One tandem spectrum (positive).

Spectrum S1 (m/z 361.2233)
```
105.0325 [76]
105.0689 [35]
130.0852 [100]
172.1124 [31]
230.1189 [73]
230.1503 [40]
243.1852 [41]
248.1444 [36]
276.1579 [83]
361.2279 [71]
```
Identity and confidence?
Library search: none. Ranked ion formulas (unconfirmed): C16H33N4O3S+ 0.45. tR 8.0 min.

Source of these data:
Organism: Photorhabdus or Xenorhabdus
Acquired on: impact
Preparation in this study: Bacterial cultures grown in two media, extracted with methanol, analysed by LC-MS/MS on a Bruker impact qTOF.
Method: Bruker impact qTOF LC-MS/MS
Material: bacterial culture extract
Extract: methanol
Data set: PhotoXeno Thai screen
